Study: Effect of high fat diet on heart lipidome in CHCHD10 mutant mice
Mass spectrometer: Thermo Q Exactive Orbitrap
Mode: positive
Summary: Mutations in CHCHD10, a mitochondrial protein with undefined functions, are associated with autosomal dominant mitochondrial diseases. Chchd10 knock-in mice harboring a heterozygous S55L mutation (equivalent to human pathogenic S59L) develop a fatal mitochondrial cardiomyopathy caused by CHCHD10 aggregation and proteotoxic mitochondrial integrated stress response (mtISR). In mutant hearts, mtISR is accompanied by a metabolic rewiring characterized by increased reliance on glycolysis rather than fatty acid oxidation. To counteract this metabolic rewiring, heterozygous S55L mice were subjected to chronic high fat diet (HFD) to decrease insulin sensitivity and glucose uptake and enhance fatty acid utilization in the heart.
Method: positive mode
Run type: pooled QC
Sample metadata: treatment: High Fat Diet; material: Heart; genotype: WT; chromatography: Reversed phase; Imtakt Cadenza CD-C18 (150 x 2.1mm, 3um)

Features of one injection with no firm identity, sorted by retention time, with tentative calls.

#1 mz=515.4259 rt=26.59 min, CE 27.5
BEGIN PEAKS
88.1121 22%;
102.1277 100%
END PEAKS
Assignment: Low-mass fragments fit 102.1277 C6H16N+, 88.1121 C5H14N+. Formula: undetermined. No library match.

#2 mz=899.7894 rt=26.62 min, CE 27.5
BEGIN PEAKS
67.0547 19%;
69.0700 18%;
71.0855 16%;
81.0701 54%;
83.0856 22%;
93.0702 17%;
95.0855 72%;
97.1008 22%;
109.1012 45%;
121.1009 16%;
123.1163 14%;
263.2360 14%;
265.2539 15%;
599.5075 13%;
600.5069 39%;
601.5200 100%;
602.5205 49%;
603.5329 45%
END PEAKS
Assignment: Best ion formula, uncertain: C57H104NO6+.

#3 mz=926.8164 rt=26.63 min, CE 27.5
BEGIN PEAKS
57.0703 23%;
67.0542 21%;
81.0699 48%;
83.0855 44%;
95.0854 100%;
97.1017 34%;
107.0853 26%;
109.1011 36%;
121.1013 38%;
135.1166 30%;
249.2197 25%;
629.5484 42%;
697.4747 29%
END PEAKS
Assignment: Best ion formula, uncertain: C59H108NO6+.
Annotated peaks: 629.5484: C41H73O4+; 135.1166: C10H15+; 121.1013: C9H13+; 109.1011: C8H13+; 107.0853: C8H11+; 97.1017: C7H13+; 95.0854: C7H11+; 83.0855: C6H11+; 81.0699: C6H9+; 67.0542: C5H7+; 57.0703: C4H9+

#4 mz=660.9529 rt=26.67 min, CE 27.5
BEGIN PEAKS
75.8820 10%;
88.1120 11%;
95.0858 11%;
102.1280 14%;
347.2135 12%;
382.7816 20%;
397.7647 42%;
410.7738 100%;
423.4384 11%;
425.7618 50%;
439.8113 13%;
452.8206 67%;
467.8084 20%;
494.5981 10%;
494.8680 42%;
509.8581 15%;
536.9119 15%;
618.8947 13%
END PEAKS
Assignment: Likely inorganic or metal-containing ion.

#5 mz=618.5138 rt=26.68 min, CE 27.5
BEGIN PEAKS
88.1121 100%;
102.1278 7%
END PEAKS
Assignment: Low-mass fragments fit 102.1278 C6H16N+, 88.1121 C5H14N+. Formula: undetermined. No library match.

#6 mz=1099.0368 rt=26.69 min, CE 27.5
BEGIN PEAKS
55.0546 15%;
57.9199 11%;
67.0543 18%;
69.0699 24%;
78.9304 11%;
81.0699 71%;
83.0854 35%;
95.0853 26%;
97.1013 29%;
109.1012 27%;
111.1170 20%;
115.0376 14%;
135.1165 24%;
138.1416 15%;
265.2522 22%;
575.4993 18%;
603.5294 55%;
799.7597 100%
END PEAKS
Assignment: Best ion formula, uncertain: C71H136NO6+. This scan alone may not settle the call.
Annotated peaks: 265.2522: C18H33O+; 135.1165: C10H15+; 111.1170: C8H15+; 109.1012: C8H13+; 97.1013: C7H13+; 95.0853: C7H11+; 83.0854: C6H11+; 81.0699: C6H9+; 69.0699: C5H9+; 67.0543: C5H7+; 55.0546: C4H7+

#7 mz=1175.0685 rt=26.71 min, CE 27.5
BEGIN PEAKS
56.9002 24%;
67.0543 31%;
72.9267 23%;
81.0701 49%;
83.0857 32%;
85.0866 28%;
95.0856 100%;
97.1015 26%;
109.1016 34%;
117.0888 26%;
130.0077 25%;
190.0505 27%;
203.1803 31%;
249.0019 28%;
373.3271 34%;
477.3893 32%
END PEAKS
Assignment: Low-mass fragments fit 109.1016 C8H13+, 97.1015 C7H13+, 95.0856 C7H11+, 83.0857 C6H11+, 81.0701 C6H9+, 67.0543 C5H7+. Formula: undetermined. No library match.

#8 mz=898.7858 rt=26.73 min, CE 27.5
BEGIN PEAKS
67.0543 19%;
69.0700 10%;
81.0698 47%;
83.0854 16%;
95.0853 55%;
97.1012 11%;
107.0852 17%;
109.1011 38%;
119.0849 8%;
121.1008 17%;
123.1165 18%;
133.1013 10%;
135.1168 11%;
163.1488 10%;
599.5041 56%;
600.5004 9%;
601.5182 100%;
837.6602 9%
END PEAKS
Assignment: Best ion formula, uncertain: C57H104NO6+.
Annotated peaks: 601.5182: C39H69O4+; 600.5004: C38H66NO4+; 599.5041: C39H67O4+; 163.1488: C12H19+; 135.1168: C10H15+; 133.1013: C10H13+; 123.1165: C9H15+; 121.1008: C9H13+; 119.0849: C9H11+; 109.1011: C8H13+; 107.0852: C8H11+; 97.1012: C7H13+; 95.0853: C7H11+; 83.0854: C6H11+; 81.0698: C6H9+; 69.0700: C5H9+; 67.0543: C5H7+

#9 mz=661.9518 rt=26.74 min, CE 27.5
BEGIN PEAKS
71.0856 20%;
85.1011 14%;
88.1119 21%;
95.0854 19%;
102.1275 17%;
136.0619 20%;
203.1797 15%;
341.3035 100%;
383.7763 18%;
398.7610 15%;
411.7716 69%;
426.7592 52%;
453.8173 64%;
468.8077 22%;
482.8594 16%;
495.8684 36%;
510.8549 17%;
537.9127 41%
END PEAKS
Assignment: Low-mass fragments fit 102.1275 C6H16N+, 95.0854 C7H11+, 88.1119 C5H14N+, 85.1011 C6H13+, 71.0856 C5H11+. Formula: undetermined. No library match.

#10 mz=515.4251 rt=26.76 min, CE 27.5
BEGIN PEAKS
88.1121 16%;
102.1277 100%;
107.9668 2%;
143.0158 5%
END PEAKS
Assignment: Low-mass fragments fit 102.1277 C6H16N+, 88.1121 C5H14N+. Tentative formulas, best first: C29H59N2O3S+ (score 0.09, explains 95%). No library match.

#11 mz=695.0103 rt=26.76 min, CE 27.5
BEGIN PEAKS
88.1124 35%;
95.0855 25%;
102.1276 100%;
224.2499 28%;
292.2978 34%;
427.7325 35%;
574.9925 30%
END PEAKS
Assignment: Low-mass fragments fit 102.1276 C6H16N+, 95.0855 C7H11+, 88.1124 C5H14N+. Formula: undetermined. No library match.

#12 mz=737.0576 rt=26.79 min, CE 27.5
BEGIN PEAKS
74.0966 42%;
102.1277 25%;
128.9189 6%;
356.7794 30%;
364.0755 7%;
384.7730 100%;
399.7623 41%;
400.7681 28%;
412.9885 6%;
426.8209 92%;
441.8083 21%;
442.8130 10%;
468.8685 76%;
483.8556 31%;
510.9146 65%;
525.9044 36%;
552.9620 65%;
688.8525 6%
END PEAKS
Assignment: Low-mass fragments fit 102.1277 C6H16N+, 74.0966 C4H12N+. Formula: undetermined. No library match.

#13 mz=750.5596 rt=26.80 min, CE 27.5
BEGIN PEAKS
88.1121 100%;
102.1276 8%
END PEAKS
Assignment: Low-mass fragments fit 102.1276 C6H16N+, 88.1121 C5H14N+. Formula: undetermined. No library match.

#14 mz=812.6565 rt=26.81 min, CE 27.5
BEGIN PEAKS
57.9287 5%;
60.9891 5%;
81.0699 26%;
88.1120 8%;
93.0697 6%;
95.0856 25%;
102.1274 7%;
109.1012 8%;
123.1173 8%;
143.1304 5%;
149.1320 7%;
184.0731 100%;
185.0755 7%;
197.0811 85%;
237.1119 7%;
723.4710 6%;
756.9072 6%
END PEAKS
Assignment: Low-mass fragments fit 149.1320 C11H17+, 123.1173 C9H15+, 109.1012 C8H13+, 102.1274 C6H16N+, 95.0856 C7H11+, 93.0697 C7H9+, 88.1120 C5H14N+, 81.0699 C6H9+. Formula: undetermined. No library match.

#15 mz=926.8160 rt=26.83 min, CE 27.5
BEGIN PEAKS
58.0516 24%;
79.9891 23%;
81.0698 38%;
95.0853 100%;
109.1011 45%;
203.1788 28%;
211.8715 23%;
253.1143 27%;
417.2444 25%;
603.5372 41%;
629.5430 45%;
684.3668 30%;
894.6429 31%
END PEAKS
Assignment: Best ion formula, uncertain: C59H108NO6+.

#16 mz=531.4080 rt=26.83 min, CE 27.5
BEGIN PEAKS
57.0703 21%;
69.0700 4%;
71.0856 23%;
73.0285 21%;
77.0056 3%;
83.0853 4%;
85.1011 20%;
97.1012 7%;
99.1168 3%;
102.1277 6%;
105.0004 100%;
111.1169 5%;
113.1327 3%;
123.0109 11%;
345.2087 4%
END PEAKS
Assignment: Likely CCCCCCCCCCCCOC(=O)CCSCCC(=O)OCCCCCCC(O)CCCCC or a close isomer (C30H58O5S, [M+H]+).
Annotated peaks: 123.0109: C3H7O3S+; 111.1169: C8H15+; 105.0004: C3H5O2S+; 97.1012: C7H13+; 85.1011: C6H13+; 83.0853: C6H11+; 73.0285: C3H5O2+; 71.0856: C5H11+; 57.0703: C4H9+
Ranked candidates for C30H58O5S [M+H]+: 0.30 Didodecyl 3,3'-sulphinylbispropionate, CCCCCCCCCCCCOC(=O)CC[S+]([O-])CCC(=O)OCCCCCCCCCCCC; 0.05 CCCCCCCCCCCCOC(=O)CCSCCC(=O)OCCCCCCC(O)CCCCC; 0.04 CCCCCCCCCCCCOC(=O)CCSCC(O)C(=O)OCCCCCCCCCCCC; 0.03 CC(C)CCCCCCCCCOC(=O)CC[S+]([O-])CCC(=O)OCCCCCCCCCC(C)C (in silico); 0.03 CCCCCCCCCCCCOC(=O)CCSCCC(=O)OCCCCCCCCCCCCO (in silico); 0.55 something else

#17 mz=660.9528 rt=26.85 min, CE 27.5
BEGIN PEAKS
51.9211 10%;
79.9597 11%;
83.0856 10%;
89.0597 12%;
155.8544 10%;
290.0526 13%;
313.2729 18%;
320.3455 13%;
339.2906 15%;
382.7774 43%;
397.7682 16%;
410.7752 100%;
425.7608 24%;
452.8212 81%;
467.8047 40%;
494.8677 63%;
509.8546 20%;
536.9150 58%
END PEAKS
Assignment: Likely inorganic or metal-containing ion.

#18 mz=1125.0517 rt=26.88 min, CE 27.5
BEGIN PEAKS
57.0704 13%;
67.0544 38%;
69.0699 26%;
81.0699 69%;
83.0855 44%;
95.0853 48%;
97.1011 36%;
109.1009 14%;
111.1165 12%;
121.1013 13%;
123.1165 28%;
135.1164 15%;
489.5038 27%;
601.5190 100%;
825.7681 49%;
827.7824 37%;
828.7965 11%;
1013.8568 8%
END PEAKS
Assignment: Best ion formula, uncertain: C73H138NO6+.
Annotated peaks: 827.7824: C55H103O4+; 825.7681: C55H101O4+; 489.5038: C34H65O+; 135.1164: C10H15+; 123.1165: C9H15+; 121.1013: C9H13+; 111.1165: C8H15+; 109.1009: C8H13+; 97.1011: C7H13+; 95.0853: C7H11+; 83.0855: C6H11+; 81.0699: C6H9+; 69.0699: C5H9+; 67.0544: C5H7+; 57.0704: C4H9+

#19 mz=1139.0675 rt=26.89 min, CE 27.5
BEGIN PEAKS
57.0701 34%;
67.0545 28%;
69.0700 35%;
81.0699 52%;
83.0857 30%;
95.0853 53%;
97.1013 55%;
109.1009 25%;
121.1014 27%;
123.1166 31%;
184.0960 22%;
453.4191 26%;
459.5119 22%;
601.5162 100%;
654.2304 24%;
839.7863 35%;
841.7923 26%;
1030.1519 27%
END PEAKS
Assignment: Low-mass fragments fit 123.1166 C9H15+, 121.1014 C9H13+, 109.1009 C8H13+, 97.1013 C7H13+, 95.0853 C7H11+, 83.0857 C6H11+, 81.0699 C6H9+, 69.0700 C5H9+, 67.0545 C5H7+, 57.0701 C4H9+. Formula: undetermined. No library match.

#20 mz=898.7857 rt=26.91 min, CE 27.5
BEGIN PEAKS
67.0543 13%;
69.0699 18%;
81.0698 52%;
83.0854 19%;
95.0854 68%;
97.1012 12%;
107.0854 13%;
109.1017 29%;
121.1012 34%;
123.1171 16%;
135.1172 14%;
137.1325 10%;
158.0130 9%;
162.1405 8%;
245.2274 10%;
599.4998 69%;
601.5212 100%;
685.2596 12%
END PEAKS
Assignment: Composition C57H104NO6+; not identified further.
Annotated peaks: 137.1325: C10H17+; 135.1172: C10H15+; 123.1171: C9H15+; 121.1012: C9H13+; 109.1017: C8H13+; 107.0854: C8H11+; 97.1012: C7H13+; 95.0854: C7H11+; 83.0854: C6H11+; 81.0698: C6H9+; 69.0699: C5H9+; 67.0543: C5H7+

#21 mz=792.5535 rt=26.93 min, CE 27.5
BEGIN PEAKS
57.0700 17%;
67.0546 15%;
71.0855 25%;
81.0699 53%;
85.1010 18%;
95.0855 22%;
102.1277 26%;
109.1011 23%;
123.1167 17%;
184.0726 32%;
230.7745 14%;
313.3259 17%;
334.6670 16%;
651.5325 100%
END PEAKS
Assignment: Composition C45H79NO8P+; not identified further.
Annotated peaks: 123.1167: C9H15+; 109.1011: C8H13+; 102.1277: C6H16N+; 95.0855: C7H11+; 85.1010: C6H13+; 81.0699: C6H9+; 71.0855: C5H11+; 67.0546: C5H7+; 57.0700: C4H9+

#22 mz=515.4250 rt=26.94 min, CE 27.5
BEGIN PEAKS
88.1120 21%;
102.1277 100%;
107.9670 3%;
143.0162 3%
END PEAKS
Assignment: Low-mass fragments fit 102.1277 C6H16N+, 88.1120 C5H14N+. Tentative formulas, best first: C29H59N2O3S+ (score 0.14, explains 100%). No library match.

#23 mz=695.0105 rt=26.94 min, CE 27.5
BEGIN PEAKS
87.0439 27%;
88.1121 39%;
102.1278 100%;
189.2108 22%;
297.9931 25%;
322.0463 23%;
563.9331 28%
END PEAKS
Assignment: Low-mass fragments fit 102.1278 C6H16N+, 88.1121 C5H14N+, 87.0439 C4H7O2+. Formula: undetermined. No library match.

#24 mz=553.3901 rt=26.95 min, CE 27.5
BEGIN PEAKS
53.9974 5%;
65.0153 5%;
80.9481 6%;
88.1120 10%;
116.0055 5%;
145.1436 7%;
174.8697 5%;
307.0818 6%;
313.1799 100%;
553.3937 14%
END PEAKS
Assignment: Likely CCCCCCCCCCCCOC(=O)CCSCCC(=O)OCCCCCCC(O)CCCCC or a close isomer (C30H58O5S, [M+Na]+). This ion alone may not settle the call.
Annotated peaks: 553.3937: C30H58NaO5S+ (precursor); 313.1799: C15H30NaO3S+

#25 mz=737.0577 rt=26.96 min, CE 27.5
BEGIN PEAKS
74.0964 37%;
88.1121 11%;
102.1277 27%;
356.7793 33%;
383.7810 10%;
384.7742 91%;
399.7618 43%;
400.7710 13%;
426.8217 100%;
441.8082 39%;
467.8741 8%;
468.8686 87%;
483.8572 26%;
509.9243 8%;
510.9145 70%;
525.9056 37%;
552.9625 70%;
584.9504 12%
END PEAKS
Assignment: Low-mass fragments fit 102.1277 C6H16N+, 88.1121 C5H14N+, 74.0964 C4H12N+. Formula: undetermined. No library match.
